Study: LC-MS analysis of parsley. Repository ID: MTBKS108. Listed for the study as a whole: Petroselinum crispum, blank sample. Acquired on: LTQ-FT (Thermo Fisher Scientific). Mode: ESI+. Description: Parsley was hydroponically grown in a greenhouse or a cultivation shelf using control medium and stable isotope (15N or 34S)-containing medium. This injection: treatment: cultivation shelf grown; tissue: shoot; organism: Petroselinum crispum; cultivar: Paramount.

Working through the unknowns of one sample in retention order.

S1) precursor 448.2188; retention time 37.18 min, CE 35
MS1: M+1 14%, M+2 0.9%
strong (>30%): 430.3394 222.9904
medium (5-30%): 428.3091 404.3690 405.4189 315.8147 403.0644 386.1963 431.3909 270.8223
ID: Best ion formula, uncertain: C21H30N5O6+. Much of the strong signal is not assigned to this ion.

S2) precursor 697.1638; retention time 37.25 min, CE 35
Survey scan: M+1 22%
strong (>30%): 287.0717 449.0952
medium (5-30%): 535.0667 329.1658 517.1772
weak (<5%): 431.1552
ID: Candidate ion formulas, none certain: C34H30N2NaO13+ 0.40.

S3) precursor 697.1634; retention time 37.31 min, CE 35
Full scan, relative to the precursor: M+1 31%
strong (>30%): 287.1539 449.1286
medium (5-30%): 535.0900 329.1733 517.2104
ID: Candidate ion formulas, none certain: C34H30N2NaO13+ 0.35.

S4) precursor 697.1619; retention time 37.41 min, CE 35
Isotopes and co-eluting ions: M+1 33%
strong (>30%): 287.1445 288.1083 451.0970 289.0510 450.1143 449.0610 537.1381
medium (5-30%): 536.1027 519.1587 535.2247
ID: Candidate ion formulas, none certain: C22H39N2O19P2+ 0.21.

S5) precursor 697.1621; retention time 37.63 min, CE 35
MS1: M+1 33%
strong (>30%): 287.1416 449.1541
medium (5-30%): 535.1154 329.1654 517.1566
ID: Candidate ion formulas, none certain: C22H39N2O19P2+ 0.16.

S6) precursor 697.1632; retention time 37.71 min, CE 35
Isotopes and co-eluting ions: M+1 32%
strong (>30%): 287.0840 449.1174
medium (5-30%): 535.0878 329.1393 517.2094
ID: Candidate ion formulas, none certain: C29H34N2O16P+ 0.14.

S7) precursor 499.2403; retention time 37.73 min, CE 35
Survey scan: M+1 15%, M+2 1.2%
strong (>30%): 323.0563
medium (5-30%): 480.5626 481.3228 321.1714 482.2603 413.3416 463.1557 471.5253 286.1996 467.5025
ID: Candidate ion formulas, none certain: C29H34F3N2S+ 0.09.

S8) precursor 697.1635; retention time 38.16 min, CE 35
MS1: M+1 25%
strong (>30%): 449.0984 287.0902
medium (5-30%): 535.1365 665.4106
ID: Candidate ion formulas, none certain: C34H30N2NaO13+ 0.40.

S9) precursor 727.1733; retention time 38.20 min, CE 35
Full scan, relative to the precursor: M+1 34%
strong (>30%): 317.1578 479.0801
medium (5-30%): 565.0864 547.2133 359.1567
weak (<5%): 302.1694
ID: Candidate ion formulas, none certain: C41H31N2O9S+ 0.09.

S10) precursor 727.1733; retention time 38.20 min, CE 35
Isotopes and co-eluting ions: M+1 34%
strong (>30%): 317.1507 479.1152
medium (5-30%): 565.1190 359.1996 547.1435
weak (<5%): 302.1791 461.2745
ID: Candidate ion formulas, none certain: C41H31N2O9S+ 0.10. Mass differences fit C6H10O5 to 565.1190.

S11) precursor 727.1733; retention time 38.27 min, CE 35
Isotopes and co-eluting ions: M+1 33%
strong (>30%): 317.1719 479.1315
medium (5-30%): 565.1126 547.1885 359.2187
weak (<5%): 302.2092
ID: Candidate ion formulas, none certain: C41H31N2O9S+ 0.09.

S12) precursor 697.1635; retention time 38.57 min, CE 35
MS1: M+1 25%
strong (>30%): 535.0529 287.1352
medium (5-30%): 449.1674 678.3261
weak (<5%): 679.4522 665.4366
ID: Candidate ion formulas, none certain: C34H30N2NaO13+ 0.42.

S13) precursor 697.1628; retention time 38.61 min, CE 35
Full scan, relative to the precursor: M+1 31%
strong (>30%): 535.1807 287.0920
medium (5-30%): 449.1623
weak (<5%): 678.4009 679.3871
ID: Candidate ion formulas, none certain: C27H37O19S+ 0.71. If right, neutral C27H36O19S, [M+H]+. If C27H37O19S+: fragment formulas: 535.1807 C26H31O12+, 449.1623 C23H29O7S+, 287.0920 C16H15O5+.

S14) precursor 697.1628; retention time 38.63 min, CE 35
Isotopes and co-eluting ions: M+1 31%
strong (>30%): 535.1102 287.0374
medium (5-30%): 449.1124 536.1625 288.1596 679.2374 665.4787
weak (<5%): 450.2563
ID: Candidate ion formulas, none certain: C34H30N2NaO13+ 0.36. Mass differences fit C6H10O5 to 535.1102.

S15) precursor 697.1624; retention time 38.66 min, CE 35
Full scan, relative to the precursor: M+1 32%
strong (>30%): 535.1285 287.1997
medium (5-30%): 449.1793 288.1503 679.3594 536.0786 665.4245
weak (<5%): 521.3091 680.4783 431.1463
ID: Candidate ion formulas, none certain: C30H33O19+ 0.64. If right, neutral C30H32O19, [M+H]+. If C30H33O19+: main product ions: 535.1285 C21H27O16+, 449.1793 C23H29O9+, 287.1997 C19H27O2+.

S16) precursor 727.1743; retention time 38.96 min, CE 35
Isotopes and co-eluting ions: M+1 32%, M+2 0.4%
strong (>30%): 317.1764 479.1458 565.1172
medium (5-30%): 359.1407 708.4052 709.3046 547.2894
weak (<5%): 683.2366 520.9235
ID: Candidate ion formulas, none certain: C41H31N2O9S+ 0.19.

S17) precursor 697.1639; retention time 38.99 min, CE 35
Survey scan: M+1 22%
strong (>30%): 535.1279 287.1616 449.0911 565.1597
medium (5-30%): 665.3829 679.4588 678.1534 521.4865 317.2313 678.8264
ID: Candidate ion formulas, none certain: C34H30N2NaO13+ 0.22.

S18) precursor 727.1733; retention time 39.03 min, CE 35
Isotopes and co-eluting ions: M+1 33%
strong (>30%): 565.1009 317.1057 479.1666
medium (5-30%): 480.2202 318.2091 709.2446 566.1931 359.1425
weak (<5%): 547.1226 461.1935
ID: Candidate ion formulas, none certain: C41H31N2O9S+ 0.13.

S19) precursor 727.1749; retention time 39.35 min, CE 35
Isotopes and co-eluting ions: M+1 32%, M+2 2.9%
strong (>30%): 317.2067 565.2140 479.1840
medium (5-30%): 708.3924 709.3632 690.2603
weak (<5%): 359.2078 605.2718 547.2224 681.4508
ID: Candidate ion formulas, none certain: C41H31N2O9S+ 0.22.

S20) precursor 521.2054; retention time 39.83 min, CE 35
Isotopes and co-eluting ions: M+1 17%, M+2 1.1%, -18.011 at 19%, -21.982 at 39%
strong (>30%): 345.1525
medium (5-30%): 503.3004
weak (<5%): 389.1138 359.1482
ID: Candidate ion formulas, none certain: C30H30N2NaO5+ 0.30.

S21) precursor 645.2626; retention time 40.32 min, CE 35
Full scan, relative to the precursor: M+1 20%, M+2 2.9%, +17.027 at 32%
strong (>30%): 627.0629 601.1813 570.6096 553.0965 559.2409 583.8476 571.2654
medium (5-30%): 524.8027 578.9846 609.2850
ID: Mass differences fit HCl to 609.2850.

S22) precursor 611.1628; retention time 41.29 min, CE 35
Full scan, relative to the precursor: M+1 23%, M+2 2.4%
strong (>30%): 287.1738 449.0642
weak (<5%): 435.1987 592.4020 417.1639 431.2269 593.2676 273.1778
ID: Best ion formula, uncertain: C27H31O16+. This scan alone may not settle the call. Much of the strong signal is not assigned to this ion.

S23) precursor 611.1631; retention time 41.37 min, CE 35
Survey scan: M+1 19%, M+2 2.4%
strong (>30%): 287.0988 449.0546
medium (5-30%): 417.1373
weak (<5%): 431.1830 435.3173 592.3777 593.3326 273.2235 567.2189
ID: Best ion formula, uncertain: C27H31O16+. This scan alone may not settle the call.

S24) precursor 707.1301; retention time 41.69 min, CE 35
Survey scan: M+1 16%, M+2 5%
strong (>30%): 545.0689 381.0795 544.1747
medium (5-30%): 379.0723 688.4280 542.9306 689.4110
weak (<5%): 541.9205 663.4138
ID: Candidate ion formulas, none certain: C19H37N2O22P2+ 0.13.

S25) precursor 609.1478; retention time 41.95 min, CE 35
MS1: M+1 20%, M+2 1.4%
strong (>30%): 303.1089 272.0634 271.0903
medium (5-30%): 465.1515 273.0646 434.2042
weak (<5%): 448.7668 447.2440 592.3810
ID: Best ion formula, uncertain: C27H29O16+. This scan alone may not settle the call.

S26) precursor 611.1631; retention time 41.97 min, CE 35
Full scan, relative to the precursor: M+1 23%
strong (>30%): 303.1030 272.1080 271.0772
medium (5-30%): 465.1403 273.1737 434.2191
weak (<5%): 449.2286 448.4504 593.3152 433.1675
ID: Ion formula C27H31O16+; adduct and structure open. This scan alone may not settle the call.

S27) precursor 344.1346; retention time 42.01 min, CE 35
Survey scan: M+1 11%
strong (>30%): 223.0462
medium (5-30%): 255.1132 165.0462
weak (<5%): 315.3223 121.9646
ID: Candidate ion formulas, none certain: C12H24N3NaO5P+ 0.31.

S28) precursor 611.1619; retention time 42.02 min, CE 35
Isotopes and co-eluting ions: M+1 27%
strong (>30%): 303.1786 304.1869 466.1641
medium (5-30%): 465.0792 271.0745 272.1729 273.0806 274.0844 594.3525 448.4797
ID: Best ion formula, uncertain: C27H31O16+. This scan alone may not settle the call.

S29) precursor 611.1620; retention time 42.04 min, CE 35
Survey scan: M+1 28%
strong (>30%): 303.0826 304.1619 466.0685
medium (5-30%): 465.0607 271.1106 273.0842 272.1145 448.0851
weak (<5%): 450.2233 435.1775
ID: Ion formula C27H31O16+; adduct and structure open. This scan alone may not settle the call. Much of the strong signal is not assigned to this ion.

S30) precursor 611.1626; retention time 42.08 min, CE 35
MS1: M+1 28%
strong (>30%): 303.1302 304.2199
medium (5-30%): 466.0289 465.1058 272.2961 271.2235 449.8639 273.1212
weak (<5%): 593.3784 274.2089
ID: Ion formula C27H31O16+; adduct and structure open. This scan alone may not settle the call.
